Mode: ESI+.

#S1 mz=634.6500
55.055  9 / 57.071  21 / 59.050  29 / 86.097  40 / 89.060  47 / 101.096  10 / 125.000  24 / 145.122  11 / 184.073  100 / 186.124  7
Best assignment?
By mass alone: 89.060 C4H9O2+, 86.097 C5H12N+, 59.050 C3H7O+, 57.071 C4H9+, 55.055 C4H7+. No formula scored well. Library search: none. Retention time: 420 s.

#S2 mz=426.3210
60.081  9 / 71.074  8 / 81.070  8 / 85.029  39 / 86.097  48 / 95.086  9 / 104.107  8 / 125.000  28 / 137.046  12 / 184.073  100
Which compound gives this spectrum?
By mass alone: 104.107 C5H14NO+, 95.086 C7H11+, 86.097 C5H12N+, 85.029 C4H5O2+, 81.070 C6H9+, 60.081 C3H10N+. No formula scored well. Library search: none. Retention time: 419 s.

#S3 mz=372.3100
69.070  20 = C5H9+ / 70.066  29 / 81.070  20 = C6H9+ / 83.086  17 = C6H11+ / 88.076  100 / 95.086  17 = C7H11+ / 106.086  25 / 184.073  21 / 283.262  17 = C18H35O2+ / 311.294  35 = C20H39O2+
What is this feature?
Tentative composition C21H42NO4+. Retention time: 420 s.

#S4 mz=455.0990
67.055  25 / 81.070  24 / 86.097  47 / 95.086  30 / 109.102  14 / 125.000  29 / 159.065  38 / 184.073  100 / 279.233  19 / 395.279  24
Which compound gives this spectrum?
By mass alone: 109.102 C8H13+, 95.086 C7H11+, 86.097 C5H12N+, 81.070 C6H9+, 67.055 C5H7+. No formula scored well. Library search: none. Retention time: 420 s.

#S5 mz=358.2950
57.034  40 = C3H5O+ / 57.071  40 = C4H9+ / 69.034  63 = C4H5O+ / 71.086  26 = C5H11+ / 81.034  31 = C5H5O+ / 83.050  46 = C5H7O+ / 95.086  30 = C7H11+ / 129.055  100 = C6H9O3+ / 130.058  44 / 184.073  28
Best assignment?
Tentative composition C20H40NO4+. Retention time: 419 s.

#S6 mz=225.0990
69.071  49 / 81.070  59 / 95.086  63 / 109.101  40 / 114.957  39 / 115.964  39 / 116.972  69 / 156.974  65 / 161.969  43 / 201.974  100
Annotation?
Likely inorganic or metal-containing ion. This scan alone may not settle the call. Retention time: 420 s.

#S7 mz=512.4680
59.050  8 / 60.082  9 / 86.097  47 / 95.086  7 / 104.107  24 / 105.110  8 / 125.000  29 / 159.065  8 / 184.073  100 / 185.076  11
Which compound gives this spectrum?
By mass alone: 104.107 C5H14NO+, 95.086 C7H11+, 86.097 C5H12N+, 60.082 C3H10N+, 59.050 C3H7O+. No formula scored well. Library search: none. Retention time: 420 s.

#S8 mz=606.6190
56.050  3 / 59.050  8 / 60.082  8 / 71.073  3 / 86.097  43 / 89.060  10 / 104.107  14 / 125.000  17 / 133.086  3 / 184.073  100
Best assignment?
By mass alone: 104.107 C5H14NO+, 89.060 C4H9O2+, 86.097 C5H12N+, 60.082 C3H10N+, 59.050 C3H7O+. No formula scored well. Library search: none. Retention time: 420 s.

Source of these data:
Species: Papio
MS platform: Q Exactive
Preparation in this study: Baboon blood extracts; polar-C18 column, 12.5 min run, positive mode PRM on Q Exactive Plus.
Material: blood
Method: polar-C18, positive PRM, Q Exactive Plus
Title: Massive UTEP BB Pos PRM 04192019
